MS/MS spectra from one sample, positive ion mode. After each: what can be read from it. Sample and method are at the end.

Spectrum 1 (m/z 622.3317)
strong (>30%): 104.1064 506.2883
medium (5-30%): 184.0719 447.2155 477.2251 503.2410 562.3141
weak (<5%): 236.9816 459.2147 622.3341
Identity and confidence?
Losses from the precursor: C2H4O2 to 562.3141. By mass alone: 104.1064 C5H14NO+. Often a marker: 104.1064 (choline); isomers are possible. Formula: undetermined. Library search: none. Elutes at 23.5 min.

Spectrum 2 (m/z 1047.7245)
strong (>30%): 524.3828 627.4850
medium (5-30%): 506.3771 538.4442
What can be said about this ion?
Ion formula C52H109N2O14P2+; adduct and structure open. This scan alone may not settle the call. Some main peaks are unassigned, so the spectrum may be mixed. Elutes at 23.6 min.

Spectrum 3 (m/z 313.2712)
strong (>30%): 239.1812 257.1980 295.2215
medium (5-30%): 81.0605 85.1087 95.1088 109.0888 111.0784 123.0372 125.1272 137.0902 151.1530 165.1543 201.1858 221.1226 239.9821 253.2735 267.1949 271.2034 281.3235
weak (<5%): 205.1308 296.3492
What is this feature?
Ion formula C19H37O3+; adduct and structure open. This scan alone may not settle the call. Some main peaks are unassigned, so the spectrum may be mixed. Elutes at 23.6 min.

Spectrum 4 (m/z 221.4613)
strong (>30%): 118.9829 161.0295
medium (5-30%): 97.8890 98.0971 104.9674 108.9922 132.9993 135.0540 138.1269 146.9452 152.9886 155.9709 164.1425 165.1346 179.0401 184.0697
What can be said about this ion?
Formula: undetermined. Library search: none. Elutes at 23.7 min.

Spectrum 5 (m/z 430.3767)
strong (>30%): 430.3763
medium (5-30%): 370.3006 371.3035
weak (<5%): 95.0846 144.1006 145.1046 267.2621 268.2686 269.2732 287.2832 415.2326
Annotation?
Losses from the precursor: C3H9N to 371.3035. By mass alone: 144.1006 C7H14NO2+, 95.0846 C7H11+. Formula: undetermined. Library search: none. Elutes at 23.8 min.

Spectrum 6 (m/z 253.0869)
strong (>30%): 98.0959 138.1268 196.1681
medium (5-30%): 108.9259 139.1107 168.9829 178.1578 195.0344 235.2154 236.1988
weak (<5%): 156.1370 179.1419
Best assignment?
By mass alone: 139.1107 C9H15O+. Formula: undetermined. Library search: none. Elutes at 24.1 min.

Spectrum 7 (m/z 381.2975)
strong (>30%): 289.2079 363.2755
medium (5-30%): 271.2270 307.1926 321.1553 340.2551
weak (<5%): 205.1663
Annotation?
Ion formula C23H41O4+; adduct and structure open. This scan alone may not settle the call. Some main peaks are unassigned, so the spectrum may be mixed. Elutes at 24.3 min.

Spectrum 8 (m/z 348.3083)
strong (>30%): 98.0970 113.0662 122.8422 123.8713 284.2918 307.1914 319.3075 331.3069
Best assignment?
Ion formula probably C19H42NO4+. Elutes at 24.3 min.

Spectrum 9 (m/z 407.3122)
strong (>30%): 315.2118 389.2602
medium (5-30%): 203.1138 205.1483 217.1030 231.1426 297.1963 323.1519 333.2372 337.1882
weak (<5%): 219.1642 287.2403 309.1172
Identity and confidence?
Ion formula C25H43O4+; adduct and structure open. This scan alone may not settle the call. Some main peaks are unassigned, so the spectrum may be mixed. Elutes at 24.3 min.

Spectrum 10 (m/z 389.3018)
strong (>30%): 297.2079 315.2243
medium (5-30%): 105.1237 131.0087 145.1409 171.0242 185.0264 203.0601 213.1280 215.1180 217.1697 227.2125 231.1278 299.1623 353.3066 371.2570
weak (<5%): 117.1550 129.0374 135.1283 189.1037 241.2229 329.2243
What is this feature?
Ion formula C25H41O3+; adduct and structure open. This scan alone may not settle the call. Some main peaks are unassigned, so the spectrum may be mixed. Elutes at 24.4 min.

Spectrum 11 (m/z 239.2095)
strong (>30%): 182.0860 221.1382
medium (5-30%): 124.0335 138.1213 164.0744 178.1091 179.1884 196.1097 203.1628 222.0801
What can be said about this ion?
Ion formula C14H27N2O+; adduct and structure open. This scan alone may not settle the call. Some main peaks are unassigned, so the spectrum may be mixed. Elutes at 24.5 min.

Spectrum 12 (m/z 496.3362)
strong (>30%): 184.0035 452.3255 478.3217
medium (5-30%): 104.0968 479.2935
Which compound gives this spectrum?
Ion formula C24H51NO7P+; adduct and structure open. This scan alone may not settle the call. Elutes at 24.6 min.

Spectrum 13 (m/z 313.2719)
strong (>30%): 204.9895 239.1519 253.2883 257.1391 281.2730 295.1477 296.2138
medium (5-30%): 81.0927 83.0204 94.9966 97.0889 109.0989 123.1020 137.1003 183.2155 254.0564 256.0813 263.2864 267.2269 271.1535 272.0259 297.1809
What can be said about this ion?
Ion formula C19H37O3+; adduct and structure open. This scan alone may not settle the call. Some main peaks are unassigned, so the spectrum may be mixed. Elutes at 24.7 min.

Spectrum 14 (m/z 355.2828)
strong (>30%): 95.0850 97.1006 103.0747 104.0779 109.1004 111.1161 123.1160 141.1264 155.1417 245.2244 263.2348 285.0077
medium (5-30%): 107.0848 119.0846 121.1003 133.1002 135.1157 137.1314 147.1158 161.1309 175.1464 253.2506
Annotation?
By mass alone: 155.1417 C10H19O+, 147.1158 C11H15+, 141.1264 C9H17O+, 137.1314 C10H17+, 135.1157 C10H15+, 133.1002 C10H13+, 123.1160 C9H15+, 121.1003 C9H13+, 119.0846 C9H11+, 111.1161 C8H15+, 109.1004 C8H13+, 107.0848 C8H11+, 103.0747 C5H11O2+, 97.1006 C7H13+, 95.0850 C7H11+. Formula: undetermined. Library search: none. Elutes at 24.7 min.

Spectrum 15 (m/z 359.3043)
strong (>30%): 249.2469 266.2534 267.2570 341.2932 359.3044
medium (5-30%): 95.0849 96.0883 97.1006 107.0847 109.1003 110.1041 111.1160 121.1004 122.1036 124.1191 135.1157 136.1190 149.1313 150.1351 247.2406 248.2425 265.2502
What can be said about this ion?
By mass alone: 149.1313 C11H17+, 135.1157 C10H15+, 121.1004 C9H13+, 111.1160 C8H15+, 109.1003 C8H13+, 107.0847 C8H11+, 97.1006 C7H13+, 95.0849 C7H11+. Formula: undetermined. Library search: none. Elutes at 24.7 min.

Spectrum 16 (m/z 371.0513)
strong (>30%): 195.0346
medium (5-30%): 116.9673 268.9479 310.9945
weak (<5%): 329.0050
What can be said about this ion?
Reads as metal adduct ion. Confidence 0.78. Elutes at 25.1 min.

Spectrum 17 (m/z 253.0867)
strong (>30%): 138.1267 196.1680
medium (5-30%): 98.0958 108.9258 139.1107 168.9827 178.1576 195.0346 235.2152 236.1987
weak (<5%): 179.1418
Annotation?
By mass alone: 139.1107 C9H15O+. Formula: undetermined. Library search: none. Elutes at 25.2 min.

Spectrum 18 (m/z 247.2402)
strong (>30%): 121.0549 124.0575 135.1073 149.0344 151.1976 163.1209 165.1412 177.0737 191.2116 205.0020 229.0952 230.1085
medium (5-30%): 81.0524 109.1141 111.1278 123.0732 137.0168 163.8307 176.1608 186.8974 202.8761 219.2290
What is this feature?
Ion formula C18H31+; adduct and structure open. This scan alone may not settle the call. Some main peaks are unassigned, so the spectrum may be mixed. Elutes at 25.4 min.

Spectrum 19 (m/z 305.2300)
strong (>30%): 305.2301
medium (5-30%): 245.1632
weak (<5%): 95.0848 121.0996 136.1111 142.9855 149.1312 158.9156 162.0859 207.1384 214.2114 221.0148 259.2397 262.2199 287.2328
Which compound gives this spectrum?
By mass alone: 149.1312 C11H17+, 136.1111 C9H14N+, 95.0848 C7H11+. Formula: undetermined. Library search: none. Elutes at 25.5 min.

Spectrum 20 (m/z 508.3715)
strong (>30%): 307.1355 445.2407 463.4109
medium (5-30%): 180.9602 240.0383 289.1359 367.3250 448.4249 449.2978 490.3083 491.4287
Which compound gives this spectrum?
Ion formula probably C26H55NO6P+. Some main peaks are unassigned, so the spectrum may be mixed. Elutes at 25.6 min.

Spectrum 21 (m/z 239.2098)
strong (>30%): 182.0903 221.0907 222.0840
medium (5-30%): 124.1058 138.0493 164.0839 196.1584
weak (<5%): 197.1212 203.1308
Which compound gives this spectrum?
Ion formula C14H27N2O+; adduct and structure open. This scan alone may not settle the call. Some main peaks are unassigned, so the spectrum may be mixed. Elutes at 25.6 min.

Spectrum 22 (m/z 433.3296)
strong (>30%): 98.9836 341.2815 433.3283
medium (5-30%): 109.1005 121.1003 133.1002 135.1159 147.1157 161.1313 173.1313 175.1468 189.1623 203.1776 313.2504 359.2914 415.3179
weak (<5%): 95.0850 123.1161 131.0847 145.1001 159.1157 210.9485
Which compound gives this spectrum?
Ion C27H45O4+, likely [M+H]+ of C27H44O4; structure open. Confidence 0.77. Elutes at 25.7 min.
Peak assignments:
433.3283 = precursor
415.3179 = C27H43O3+ (loss of H2O)
359.2914 = C24H39O2+ (loss of C3H6O2)
341.2815 = C24H37O+ (loss of C3H8O3)
313.2504 = C22H33O+
203.1776 = C15H23+
189.1623 = C14H21+
175.1468 = C13H19+
173.1313 = C13H17+
161.1313 = C12H17+
159.1157 = C12H15+
147.1157 = C11H15+
145.1001 = C11H13+
135.1159 = C10H15+
133.1002 = C10H13+
131.0847 = C10H11+
123.1161 = C9H15+
121.1003 = C9H13+
109.1005 = C8H13+
95.0850 = C7H11+

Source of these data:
Sample origin: Mus musculus
Study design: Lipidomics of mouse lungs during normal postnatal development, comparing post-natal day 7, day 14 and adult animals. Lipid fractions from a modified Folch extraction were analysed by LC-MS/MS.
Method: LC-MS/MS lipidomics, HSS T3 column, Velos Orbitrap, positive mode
Material: lung
Strain: C57BL/6J
Data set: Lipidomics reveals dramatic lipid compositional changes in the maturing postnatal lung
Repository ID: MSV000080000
